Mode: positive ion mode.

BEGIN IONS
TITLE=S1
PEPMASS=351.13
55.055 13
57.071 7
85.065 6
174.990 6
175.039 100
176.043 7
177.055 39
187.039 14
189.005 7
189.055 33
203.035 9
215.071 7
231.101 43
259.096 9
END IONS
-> Low-mass fragments fit 85.065 C5H9O+. No confident formula. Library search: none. It comes off at 5.3 min.

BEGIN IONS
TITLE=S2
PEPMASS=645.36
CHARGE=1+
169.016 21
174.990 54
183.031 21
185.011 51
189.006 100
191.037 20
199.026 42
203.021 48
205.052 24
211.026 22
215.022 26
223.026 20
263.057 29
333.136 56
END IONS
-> No confident formula. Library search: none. It comes off at 5.4 min.

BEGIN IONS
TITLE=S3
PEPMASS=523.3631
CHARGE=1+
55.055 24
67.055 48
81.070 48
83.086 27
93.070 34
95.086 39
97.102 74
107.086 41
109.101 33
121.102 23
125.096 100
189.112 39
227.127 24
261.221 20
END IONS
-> Low-mass fragments fit 125.096 C8H13O+, 109.101 C8H13+, 107.086 C8H11+, 97.102 C7H13+, 95.086 C7H11+, 93.070 C7H9+, 83.086 C6H11+, 81.070 C6H9+, 67.055 C5H7+. No confident formula. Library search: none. It comes off at 5.8 min.

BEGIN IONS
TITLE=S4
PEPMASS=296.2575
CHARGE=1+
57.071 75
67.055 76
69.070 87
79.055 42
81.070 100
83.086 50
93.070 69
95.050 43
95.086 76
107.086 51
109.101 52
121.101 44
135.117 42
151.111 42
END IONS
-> Low-mass fragments fit 135.117 C10H15+, 109.101 C8H13+, 107.086 C8H11+, 95.086 C7H11+, 95.050 C6H7O+, 93.070 C7H9+, 83.086 C6H11+, 81.070 C6H9+, 79.055 C6H7+, 69.070 C5H9+, 67.055 C5H7+. No confident formula. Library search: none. It comes off at 5.9 min.

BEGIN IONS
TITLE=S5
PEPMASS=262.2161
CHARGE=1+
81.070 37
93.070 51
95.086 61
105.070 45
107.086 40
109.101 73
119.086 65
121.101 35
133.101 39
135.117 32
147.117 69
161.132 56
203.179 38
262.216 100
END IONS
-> Low-mass fragments fit 161.132 C12H17+, 147.117 C11H15+, 135.117 C10H15+, 133.101 C10H13+, 119.086 C9H11+, 109.101 C8H13+, 107.086 C8H11+, 105.070 C8H9+, 95.086 C7H11+, 93.070 C7H9+, 81.070 C6H9+. No confident formula. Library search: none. It comes off at 6.1 min.

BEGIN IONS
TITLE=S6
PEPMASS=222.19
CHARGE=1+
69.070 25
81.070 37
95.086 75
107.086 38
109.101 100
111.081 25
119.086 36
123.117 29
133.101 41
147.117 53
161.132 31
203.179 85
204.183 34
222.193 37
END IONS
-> No confident formula. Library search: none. It comes off at 6.1 min.

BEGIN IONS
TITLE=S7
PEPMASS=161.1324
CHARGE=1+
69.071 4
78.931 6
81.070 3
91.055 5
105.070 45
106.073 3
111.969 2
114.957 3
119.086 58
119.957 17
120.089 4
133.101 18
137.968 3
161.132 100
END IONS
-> Low-mass fragments fit 133.101 C10H13+, 119.086 C9H11+, 105.070 C8H9+, 91.055 C7H7+, 81.070 C6H9+, 69.071 C5H9+. No confident formula. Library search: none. It comes off at 6.2 min.

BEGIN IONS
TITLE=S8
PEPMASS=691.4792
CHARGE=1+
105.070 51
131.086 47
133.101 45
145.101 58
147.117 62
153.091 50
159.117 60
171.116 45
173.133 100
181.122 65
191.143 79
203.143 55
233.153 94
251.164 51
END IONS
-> Low-mass fragments fit 173.133 C13H17+, 159.117 C12H15+, 147.117 C11H15+, 145.101 C11H13+, 133.101 C10H13+, 131.086 C10H11+, 105.070 C8H9+. No confident formula. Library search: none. It comes off at 6.2 min.

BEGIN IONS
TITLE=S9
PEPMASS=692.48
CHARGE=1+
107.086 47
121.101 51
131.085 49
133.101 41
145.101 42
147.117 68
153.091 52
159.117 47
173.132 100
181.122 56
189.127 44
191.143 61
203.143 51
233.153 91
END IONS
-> Low-mass fragments fit 173.132 C13H17+, 159.117 C12H15+, 147.117 C11H15+, 145.101 C11H13+, 133.101 C10H13+, 131.085 C10H11+, 107.086 C8H11+. No confident formula. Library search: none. It comes off at 6.2 min.

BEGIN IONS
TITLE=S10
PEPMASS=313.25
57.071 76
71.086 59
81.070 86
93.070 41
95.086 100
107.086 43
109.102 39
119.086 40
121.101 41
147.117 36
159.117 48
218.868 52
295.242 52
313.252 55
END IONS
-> Low-mass fragments fit 147.117 C11H15+, 119.086 C9H11+, 109.102 C8H13+, 107.086 C8H11+, 95.086 C7H11+, 93.070 C7H9+, 81.070 C6H9+, 71.086 C5H11+. No confident formula. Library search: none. It comes off at 6.3 min.

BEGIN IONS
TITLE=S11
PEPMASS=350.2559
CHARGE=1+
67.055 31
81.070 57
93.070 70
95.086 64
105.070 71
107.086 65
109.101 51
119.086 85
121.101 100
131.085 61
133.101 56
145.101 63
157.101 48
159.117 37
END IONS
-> Tentative composition C25H33O+. What was isolated is the M+1 isotope of that ion. It comes off at 6.4 min.

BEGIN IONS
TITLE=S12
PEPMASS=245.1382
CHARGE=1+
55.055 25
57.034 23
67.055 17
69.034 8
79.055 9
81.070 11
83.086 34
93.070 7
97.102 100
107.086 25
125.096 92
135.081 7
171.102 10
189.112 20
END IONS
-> Low-mass fragments fit 171.102 C9H15O3+, 125.096 C8H13O+, 107.086 C8H11+, 97.102 C7H13+, 93.070 C7H9+, 83.086 C6H11+, 81.070 C6H9+, 79.055 C6H7+, 69.034 C4H5O+, 67.055 C5H7+. No confident formula. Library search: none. It comes off at 6.6 min.

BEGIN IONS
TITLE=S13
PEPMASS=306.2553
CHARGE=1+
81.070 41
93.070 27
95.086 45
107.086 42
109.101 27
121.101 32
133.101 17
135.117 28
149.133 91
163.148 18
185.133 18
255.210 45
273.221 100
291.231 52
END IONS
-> Low-mass fragments fit 149.133 C11H17+, 135.117 C10H15+, 133.101 C10H13+, 109.101 C8H13+, 107.086 C8H11+, 95.086 C7H11+, 93.070 C7H9+, 81.070 C6H9+. No confident formula. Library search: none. It comes off at 6.6 min.

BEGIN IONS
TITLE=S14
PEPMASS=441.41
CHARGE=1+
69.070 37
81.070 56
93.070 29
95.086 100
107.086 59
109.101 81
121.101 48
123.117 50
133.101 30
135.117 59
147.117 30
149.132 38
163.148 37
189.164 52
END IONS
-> Low-mass fragments fit 163.148 C12H19+, 149.132 C11H17+, 147.117 C11H15+, 135.117 C10H15+, 133.101 C10H13+, 123.117 C9H15+, 109.101 C8H13+, 107.086 C8H11+, 95.086 C7H11+, 93.070 C7H9+, 81.070 C6H9+, 69.070 C5H9+. No confident formula. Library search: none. It comes off at 6.7 min.

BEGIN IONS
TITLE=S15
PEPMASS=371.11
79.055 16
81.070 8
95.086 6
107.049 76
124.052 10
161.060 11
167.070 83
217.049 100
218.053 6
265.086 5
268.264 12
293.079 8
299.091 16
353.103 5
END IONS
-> Low-mass fragments fit 107.049 C7H7O+, 95.086 C7H11+, 81.070 C6H9+, 79.055 C6H7+. No confident formula. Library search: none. It comes off at 6.8 min.

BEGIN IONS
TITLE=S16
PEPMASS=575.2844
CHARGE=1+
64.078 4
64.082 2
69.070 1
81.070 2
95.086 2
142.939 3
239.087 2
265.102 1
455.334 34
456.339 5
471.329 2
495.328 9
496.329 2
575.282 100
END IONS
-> Low-mass fragments fit 95.086 C7H11+. No confident formula. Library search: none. It comes off at 6.9 min.

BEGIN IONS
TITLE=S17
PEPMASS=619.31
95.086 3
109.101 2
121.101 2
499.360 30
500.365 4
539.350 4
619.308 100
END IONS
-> Low-mass fragments fit 109.101 C8H13+, 95.086 C7H11+. No confident formula. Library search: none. It comes off at 7.0 min.

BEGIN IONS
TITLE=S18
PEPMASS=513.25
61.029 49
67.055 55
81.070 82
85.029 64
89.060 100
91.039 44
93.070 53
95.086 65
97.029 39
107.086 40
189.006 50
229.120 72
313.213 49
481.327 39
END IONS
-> Low-mass fragments fit 107.086 C8H11+, 97.029 C5H5O2+, 95.086 C7H11+, 93.070 C7H9+, 91.039 C3H7O3+, 89.060 C4H9O2+, 85.029 C4H5O2+, 81.070 C6H9+, 61.029 C2H5O2+. No confident formula. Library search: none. It comes off at 7.1 min.

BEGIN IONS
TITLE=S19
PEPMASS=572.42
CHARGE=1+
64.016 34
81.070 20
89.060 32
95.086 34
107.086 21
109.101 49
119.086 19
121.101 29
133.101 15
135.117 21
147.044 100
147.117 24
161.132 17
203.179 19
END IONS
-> Low-mass fragments fit 147.117 C11H15+, 135.117 C10H15+, 133.101 C10H13+, 119.086 C9H11+, 109.101 C8H13+, 107.086 C8H11+, 95.086 C7H11+, 89.060 C4H9O2+, 81.070 C6H9+. No confident formula. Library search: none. It comes off at 7.2 min.

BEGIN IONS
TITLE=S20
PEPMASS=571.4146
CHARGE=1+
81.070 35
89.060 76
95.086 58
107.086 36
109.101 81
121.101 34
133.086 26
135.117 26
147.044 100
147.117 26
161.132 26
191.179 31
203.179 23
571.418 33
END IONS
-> Low-mass fragments fit 161.132 C12H17+, 147.117 C11H15+, 135.117 C10H15+, 133.086 C6H13O3+, 109.101 C8H13+, 107.086 C8H11+, 95.086 C7H11+, 89.060 C4H9O2+, 81.070 C6H9+. No confident formula. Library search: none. It comes off at 7.2 min.

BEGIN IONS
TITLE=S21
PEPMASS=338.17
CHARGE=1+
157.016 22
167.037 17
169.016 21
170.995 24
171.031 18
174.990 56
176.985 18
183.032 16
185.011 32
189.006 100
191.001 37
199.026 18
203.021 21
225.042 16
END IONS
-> No confident formula. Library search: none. It comes off at 7.3 min.

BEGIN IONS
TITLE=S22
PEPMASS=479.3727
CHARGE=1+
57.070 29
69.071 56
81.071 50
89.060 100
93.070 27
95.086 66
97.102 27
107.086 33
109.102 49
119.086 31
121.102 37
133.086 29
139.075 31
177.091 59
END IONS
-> Low-mass fragments fit 133.086 C6H13O3+, 119.086 C9H11+, 109.102 C8H13+, 107.086 C8H11+, 97.102 C7H13+, 95.086 C7H11+, 93.070 C7H9+, 89.060 C4H9O2+, 81.071 C6H9+, 57.070 C4H9+. No confident formula. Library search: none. It comes off at 7.4 min.

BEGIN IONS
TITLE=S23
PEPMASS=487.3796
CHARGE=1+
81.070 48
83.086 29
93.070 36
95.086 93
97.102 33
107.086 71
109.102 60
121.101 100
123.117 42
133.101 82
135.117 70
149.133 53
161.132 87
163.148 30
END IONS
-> Low-mass fragments fit 163.148 C12H19+, 161.132 C12H17+, 149.133 C11H17+, 135.117 C10H15+, 133.101 C10H13+, 123.117 C9H15+, 109.102 C8H13+, 107.086 C8H11+, 97.102 C7H13+, 95.086 C7H11+, 93.070 C7H9+, 83.086 C6H11+, 81.070 C6H9+. No confident formula. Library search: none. It comes off at 7.4 min.

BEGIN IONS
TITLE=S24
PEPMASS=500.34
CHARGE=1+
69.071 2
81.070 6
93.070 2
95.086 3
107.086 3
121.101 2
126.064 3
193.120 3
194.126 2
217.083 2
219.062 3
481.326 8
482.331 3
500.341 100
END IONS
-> Low-mass fragments fit 107.086 C8H11+, 95.086 C7H11+, 93.070 C7H9+, 81.070 C6H9+. No confident formula. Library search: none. It comes off at 7.5 min.

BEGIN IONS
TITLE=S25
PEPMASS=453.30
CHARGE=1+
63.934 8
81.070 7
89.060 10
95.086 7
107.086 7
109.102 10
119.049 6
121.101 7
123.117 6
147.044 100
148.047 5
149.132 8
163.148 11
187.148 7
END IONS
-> Low-mass fragments fit 163.148 C12H19+, 149.132 C11H17+, 123.117 C9H15+, 109.102 C8H13+, 107.086 C8H11+, 95.086 C7H11+, 89.060 C4H9O2+, 81.070 C6H9+. No confident formula. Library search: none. It comes off at 7.6 min.

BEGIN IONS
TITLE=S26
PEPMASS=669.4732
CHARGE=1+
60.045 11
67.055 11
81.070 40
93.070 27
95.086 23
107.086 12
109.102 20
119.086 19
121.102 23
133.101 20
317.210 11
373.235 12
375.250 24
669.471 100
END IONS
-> Low-mass fragments fit 133.101 C10H13+, 119.086 C9H11+, 109.102 C8H13+, 107.086 C8H11+, 95.086 C7H11+, 93.070 C7H9+, 81.070 C6H9+, 67.055 C5H7+, 60.045 C2H6NO+. No confident formula. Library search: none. It comes off at 7.7 min.

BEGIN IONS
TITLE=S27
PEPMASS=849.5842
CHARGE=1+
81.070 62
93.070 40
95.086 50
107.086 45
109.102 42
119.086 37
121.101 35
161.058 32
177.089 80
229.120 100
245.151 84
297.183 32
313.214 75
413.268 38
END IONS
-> Low-mass fragments fit 119.086 C9H11+, 109.102 C8H13+, 107.086 C8H11+, 95.086 C7H11+, 93.070 C7H9+, 81.070 C6H9+. No confident formula. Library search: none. It comes off at 7.7 min.

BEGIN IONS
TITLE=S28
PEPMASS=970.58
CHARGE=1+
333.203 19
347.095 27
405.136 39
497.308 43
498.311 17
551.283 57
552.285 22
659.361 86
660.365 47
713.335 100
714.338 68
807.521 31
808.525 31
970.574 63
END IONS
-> No confident formula. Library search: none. It comes off at 7.8 min.

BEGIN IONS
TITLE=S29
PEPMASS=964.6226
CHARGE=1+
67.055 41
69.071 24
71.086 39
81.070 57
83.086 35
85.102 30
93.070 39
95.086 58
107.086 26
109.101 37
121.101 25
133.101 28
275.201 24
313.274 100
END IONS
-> Low-mass fragments fit 133.101 C10H13+, 109.101 C8H13+, 107.086 C8H11+, 95.086 C7H11+, 93.070 C7H9+, 85.102 C6H13+, 83.086 C6H11+, 81.070 C6H9+, 71.086 C5H11+, 69.071 C5H9+, 67.055 C5H7+. No confident formula. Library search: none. It comes off at 7.8 min.

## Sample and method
Sample origin: Euphorbiaceae
Mass spectrometer: Q-Exactive Plus
Study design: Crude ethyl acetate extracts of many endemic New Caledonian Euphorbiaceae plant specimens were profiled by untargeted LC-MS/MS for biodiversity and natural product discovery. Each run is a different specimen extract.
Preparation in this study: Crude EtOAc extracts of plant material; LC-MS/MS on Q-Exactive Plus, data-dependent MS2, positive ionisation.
Sample metadata: method: Q-Exactive Plus, ddMS2, positive mode; extract: ethyl acetate; material: plant crude extract; setting: New Caledonia
Dataset: New Caledonian Euphorbiaceae part2
